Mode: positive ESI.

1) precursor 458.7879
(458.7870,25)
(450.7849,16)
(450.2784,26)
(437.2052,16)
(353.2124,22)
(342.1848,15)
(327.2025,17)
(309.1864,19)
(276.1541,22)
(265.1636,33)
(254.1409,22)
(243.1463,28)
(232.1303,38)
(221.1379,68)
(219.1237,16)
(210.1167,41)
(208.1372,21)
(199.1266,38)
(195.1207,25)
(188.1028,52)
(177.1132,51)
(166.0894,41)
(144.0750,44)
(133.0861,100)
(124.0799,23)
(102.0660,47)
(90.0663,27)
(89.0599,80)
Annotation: Small ions: 89.0599 C4H9O2+. Observed at 3.4 min.

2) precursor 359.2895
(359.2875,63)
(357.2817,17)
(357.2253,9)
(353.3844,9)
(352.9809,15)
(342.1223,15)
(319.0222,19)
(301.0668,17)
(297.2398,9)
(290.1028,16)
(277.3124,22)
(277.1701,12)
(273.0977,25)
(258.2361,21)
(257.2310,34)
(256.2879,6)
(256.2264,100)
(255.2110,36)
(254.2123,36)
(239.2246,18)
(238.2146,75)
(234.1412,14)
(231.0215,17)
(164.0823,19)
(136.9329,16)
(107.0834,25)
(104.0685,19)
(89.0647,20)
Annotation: Tentative formulas, best first: C19H39N2O4+, score 0.08. Observed at 3.6 min.

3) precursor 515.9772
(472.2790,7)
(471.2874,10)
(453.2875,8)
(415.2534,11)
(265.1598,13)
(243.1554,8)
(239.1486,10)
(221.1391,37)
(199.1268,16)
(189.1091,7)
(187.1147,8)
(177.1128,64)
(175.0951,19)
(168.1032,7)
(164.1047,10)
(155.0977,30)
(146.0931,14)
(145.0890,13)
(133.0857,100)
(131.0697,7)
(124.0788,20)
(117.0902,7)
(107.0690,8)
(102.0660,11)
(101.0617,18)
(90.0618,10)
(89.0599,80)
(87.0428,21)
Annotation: Small ions: 168.1032 C9H14NO2+, 107.0690 C4H11O3+, 89.0599 C4H9O2+, 87.0428 C4H7O2+. Observed at 3.8 min.

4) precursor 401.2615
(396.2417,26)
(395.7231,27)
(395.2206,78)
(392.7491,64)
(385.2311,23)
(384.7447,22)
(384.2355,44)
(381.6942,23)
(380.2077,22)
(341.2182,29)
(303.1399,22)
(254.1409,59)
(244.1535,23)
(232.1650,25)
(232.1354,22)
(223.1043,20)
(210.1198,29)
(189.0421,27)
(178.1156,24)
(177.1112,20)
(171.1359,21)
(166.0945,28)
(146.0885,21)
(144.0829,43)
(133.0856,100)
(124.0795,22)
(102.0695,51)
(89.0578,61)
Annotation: Mass differences fit NH3 to 384.2355. Observed at 3.3 min.

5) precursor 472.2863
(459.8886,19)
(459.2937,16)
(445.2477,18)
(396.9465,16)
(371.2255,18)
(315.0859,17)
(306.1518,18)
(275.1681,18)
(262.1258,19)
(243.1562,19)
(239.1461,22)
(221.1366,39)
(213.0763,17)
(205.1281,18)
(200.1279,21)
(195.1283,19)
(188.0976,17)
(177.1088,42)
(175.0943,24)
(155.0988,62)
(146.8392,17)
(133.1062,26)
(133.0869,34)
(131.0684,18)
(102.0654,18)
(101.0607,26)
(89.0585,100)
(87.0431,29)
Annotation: Small ions: 101.0607 C5H9O2+, 89.0585 C4H9O2+, 87.0431 C4H7O2+. Observed at 3.7 min.

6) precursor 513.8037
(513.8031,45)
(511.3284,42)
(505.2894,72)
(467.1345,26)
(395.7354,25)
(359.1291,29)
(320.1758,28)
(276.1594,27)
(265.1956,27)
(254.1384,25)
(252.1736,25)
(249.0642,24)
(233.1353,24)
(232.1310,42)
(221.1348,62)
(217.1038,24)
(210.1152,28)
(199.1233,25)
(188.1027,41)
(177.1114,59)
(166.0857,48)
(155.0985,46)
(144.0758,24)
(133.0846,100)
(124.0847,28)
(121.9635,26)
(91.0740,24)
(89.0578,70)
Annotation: Small ions: 144.0758 C5H10N3O2+, 91.0740 C4H11O2+. Observed at 3.5 min.

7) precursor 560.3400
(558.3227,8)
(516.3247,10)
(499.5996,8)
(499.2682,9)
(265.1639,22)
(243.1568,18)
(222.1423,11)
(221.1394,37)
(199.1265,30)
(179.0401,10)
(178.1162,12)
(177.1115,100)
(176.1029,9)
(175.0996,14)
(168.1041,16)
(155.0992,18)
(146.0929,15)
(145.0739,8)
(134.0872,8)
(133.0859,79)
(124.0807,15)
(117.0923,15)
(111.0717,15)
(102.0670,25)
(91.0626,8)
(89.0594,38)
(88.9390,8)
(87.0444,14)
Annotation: Small ions: 117.0923 C6H13O2+, 89.0594 C4H9O2+, 87.0444 C4H7O2+. Observed at 3.6 min.

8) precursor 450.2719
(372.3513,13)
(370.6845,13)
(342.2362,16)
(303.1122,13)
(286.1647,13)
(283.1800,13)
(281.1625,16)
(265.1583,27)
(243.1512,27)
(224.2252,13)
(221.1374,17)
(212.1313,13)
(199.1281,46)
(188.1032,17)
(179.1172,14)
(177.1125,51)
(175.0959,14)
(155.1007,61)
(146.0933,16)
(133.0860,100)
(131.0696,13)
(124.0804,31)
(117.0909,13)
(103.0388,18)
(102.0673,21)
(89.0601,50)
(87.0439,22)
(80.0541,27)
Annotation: Small ions: 103.0388 C4H7O3+, 89.0601 C4H9O2+, 87.0439 C4H7O2+. Observed at 3.4 min.

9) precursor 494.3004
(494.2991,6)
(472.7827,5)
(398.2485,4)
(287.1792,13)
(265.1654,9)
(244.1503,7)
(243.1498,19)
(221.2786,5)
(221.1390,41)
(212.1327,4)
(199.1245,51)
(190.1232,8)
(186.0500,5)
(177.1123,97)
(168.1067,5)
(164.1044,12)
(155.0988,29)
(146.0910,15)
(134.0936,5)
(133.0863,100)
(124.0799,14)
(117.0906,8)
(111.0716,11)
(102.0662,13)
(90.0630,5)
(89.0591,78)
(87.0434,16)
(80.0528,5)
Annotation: Small ions: 146.0910 C5H12N3O2+, 89.0591 C4H9O2+, 87.0434 C4H7O2+. Observed at 3.5 min.

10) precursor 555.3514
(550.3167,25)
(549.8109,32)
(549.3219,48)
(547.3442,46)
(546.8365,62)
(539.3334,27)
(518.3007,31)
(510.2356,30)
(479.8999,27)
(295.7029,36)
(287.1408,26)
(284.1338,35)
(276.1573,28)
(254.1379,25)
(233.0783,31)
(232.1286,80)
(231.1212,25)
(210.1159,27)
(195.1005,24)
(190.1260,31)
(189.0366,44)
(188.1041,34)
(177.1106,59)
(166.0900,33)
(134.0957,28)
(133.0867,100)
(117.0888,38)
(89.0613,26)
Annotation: Tentative composition C26H47N6O7+. The call may need more than this one scan. Observed at 3.6 min.
Annotated peaks: 134.0957 C9H12N+ | 232.1286 C9H18N3O4+ | 284.1338 C11H18N5O4+

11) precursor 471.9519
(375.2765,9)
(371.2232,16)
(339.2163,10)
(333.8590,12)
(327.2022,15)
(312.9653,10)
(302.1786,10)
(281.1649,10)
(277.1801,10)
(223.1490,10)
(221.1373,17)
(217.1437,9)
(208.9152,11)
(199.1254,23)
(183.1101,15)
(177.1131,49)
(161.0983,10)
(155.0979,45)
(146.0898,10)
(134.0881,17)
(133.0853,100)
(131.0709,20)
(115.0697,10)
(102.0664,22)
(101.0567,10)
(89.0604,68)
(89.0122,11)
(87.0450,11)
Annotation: Small ions: 89.0604 C4H9O2+, 87.0450 C4H7O2+. Observed at 3.7 min.

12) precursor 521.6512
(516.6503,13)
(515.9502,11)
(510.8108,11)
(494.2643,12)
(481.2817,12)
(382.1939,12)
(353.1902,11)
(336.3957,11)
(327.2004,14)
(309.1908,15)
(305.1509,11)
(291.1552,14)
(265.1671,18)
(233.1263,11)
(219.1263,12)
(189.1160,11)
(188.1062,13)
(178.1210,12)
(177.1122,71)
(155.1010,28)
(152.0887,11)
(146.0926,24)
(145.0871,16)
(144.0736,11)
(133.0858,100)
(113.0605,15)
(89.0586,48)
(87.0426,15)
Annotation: Small ions: 113.0605 C6H9O2+, 89.0586 C4H9O2+, 87.0426 C4H7O2+. Observed at 3.8 min.

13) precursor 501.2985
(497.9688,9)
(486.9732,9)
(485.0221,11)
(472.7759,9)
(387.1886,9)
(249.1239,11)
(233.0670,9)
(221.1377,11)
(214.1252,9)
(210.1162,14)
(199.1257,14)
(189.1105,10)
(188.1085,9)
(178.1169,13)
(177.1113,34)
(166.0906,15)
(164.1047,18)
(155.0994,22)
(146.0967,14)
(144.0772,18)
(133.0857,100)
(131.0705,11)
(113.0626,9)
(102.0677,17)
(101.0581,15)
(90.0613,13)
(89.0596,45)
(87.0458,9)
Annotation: Small ions: 146.0967 C10H12N+, 89.0596 C4H9O2+. Observed at 3.7 min.

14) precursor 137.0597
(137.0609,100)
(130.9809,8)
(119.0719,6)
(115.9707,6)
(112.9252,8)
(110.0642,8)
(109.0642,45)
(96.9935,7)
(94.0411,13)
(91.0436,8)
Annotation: C8H9O2+; most likely C8H8O2 as [M+H]+. No structure assigned. Observed at 3.5 min.
Annotated peaks: 109.0642 C7H9O+ (loss of CO) | 137.0609 precursor
Ranked candidates for C8H8O2 [M+H]+: 3-Methoxybenzaldehyde, COc1cccc(C=O)c1 (0.39) | 3a,4,6,6a-tetrahydropentalene-1,5-dione, O=C1CC2C=CC(=O)C2C1 (0.17) | Anisaldehyde, COc1ccc(C=O)cc1 (0.06) | something else (0.38)

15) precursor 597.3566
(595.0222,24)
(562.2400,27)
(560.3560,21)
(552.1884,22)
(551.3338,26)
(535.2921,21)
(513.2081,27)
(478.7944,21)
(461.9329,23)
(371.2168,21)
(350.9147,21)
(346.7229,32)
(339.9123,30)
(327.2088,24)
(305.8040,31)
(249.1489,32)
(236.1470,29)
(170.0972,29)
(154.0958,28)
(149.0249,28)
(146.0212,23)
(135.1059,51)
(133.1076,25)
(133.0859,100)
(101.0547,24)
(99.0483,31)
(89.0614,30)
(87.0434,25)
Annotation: Small ions: 170.0972 C12H12N+, 87.0434 C4H7O2+. Observed at 3.6 min.

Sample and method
Species named by the depositors: Homo sapiens
Mass spectrometer: maXis
Material: personal beauty product
Method: UPLC-Q-TOF maXis positive mode
Dataset: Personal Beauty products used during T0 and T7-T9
